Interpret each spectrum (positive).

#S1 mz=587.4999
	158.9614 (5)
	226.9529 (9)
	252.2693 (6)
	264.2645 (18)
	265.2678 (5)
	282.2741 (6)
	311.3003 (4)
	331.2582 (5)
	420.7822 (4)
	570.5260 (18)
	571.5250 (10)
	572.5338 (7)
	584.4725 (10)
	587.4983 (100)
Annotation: Ion formula probably C36H68NaO4+. Another ion of the same compound would help confirm this. Eluted at 9.7 min.

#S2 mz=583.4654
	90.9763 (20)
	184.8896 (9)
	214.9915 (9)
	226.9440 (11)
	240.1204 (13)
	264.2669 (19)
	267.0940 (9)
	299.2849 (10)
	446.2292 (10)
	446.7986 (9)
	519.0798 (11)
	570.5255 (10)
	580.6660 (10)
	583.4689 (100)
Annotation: Ion formula probably C36H64NaO4+. Another ion of the same compound would help confirm this. Eluted at 9.7 min.

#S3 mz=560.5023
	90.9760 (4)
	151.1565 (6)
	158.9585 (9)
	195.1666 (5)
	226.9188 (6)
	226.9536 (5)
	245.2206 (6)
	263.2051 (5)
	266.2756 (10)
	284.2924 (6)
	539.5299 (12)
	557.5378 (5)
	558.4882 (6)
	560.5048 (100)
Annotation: Ion formula probably C36H66NO3+. A better scan would help confirm this. Eluted at 9.7 min.

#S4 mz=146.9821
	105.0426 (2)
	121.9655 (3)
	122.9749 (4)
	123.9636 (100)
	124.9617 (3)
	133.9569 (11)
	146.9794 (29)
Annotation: Reads as inorganic or metal-containing ion. Eluted at 9.7 min.

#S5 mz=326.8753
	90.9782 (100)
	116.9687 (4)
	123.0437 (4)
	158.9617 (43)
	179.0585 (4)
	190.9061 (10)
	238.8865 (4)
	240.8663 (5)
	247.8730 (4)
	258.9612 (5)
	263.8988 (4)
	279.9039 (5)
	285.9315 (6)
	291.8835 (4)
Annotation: Reads as inorganic or metal-containing ion. Eluted at 9.6 min.

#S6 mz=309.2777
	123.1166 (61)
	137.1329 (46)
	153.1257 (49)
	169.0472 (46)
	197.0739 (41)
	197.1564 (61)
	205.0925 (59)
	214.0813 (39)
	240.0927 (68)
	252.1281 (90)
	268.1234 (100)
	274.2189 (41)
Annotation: Ion formula probably C20H37O2+. A better scan would help confirm this. Eluted at 9.7 min.

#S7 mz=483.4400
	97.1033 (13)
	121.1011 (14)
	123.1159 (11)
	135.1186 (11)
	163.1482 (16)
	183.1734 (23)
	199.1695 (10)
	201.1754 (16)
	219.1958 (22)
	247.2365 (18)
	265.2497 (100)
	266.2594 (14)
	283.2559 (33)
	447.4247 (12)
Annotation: Ion C30H59O4+, likely [M+H]+ of C30H58O4; structure open. Class: Fatty Acyls. Eluted at 9.5 min.
Fragment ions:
- 121.1011 C9H13+
- 123.1159 C9H15+
- 163.1482 C12H19+
- 183.1734 C12H23O+
- 199.1695 C12H23O2+
- 219.1958 C12H27O3+
- 265.2497 C18H33O+
Possible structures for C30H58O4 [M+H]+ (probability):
- 4-dodecanoyloxyoctadecanoic acid, CCCCCCCCCCCCCCC(CCC(=O)O)OC(=O)CCCCCCCCCCC 15%
- 2-dodecanoyloxyoctadecanoic acid, CCCCCCCCCCCCCCCCC(OC(=O)CCCCCCCCCCC)C(=O)O 12%
- 5-dodecanoyloxyoctadecanoic acid, CCCCCCCCCCCCCC(CCCC(=O)O)OC(=O)CCCCCCCCCCC 10%
- 2-hexadecanoyloxytetradecanoic acid, CCCCCCCCCCCCCCCC(=O)OC(CCCCCCCCCCCC)C(=O)O 6%
- 2-tetradecanoyloxyhexadecanoic acid, CCCCCCCCCCCCCCC(OC(=O)CCCCCCCCCCCCC)C(=O)O 4%
- none of these 53%

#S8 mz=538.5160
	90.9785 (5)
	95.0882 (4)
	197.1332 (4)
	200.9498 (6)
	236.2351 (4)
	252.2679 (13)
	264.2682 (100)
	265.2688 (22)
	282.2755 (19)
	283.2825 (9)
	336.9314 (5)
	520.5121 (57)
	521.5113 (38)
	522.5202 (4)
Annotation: Tentatively the lipid Cer 34:1;O2 (C34H67NO3, [M+H]+). A better scan would help confirm this. Eluted at 9.7 min.
Fragment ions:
- 236.2351 C16H30N+
- 252.2679 C17H34N+
- 264.2682 C18H34N+

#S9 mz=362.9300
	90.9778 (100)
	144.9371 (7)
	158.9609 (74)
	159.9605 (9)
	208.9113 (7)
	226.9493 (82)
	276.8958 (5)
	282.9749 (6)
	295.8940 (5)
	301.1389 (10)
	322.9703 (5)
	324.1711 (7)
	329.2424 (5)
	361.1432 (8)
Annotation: Reads as inorganic or metal-containing ion. Eluted at 9.9 min.

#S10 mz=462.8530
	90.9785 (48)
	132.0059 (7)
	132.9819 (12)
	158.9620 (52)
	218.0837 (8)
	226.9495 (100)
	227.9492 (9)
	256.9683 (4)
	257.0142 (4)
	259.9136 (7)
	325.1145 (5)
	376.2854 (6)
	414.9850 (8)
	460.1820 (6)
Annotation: Reads as inorganic or metal-containing ion. Eluted at 9.9 min.

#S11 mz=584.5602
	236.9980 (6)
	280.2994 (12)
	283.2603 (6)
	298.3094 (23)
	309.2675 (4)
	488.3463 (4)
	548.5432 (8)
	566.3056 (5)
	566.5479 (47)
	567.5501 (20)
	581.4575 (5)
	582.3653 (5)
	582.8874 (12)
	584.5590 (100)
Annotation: Ion C36H74NO4+, likely [M+H]+ of C36H73NO4; structure open. Class: Sphingolipids. Eluted at 9.8 min.
Fragment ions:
- 280.2994 C19H38N+
- 283.2603 C18H35O2+
- 298.3094 C19H40NO+
- 566.5479 C36H72NO3+ (H2O lost)
- 584.5590 precursor

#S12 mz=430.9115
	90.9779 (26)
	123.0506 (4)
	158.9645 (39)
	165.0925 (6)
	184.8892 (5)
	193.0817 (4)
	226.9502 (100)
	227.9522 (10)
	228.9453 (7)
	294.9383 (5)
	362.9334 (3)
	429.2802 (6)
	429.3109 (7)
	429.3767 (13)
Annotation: Reads as inorganic or metal-containing ion. Eluted at 9.8 min.

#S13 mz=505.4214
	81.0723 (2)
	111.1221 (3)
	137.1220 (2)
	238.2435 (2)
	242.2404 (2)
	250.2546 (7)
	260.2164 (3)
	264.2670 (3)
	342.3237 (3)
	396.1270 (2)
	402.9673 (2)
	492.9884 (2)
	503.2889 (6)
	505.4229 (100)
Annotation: Ion formula probably C30H58NaO4+. Another ion of the same compound would help confirm this. Eluted at 9.5 min.

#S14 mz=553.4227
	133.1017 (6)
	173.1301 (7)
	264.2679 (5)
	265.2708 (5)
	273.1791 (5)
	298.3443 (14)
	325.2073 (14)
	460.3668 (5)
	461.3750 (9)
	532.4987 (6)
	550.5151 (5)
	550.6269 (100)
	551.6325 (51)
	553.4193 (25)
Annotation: Ion formula probably C34H58NaO4+. Much of the strong signal is not assigned to this ion. Eluted at 9.6 min.

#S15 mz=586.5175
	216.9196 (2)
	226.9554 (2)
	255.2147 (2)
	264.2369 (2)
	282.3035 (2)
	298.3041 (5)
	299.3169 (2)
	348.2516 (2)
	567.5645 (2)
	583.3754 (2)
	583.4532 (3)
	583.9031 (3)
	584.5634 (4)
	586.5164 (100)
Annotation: Ion formula C36H69NNaO3+; adduct and structure open. Another ion of the same compound would help confirm this. Eluted at 9.8 min.

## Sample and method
Organism or sample type: Homo sapiens
MS platform: impact
Material: feces
Time: day 0
Clinical group: healthy
Extract: ethanol-water (9:1)
Method: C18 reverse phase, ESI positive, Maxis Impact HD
Study: Malawi Legume Study
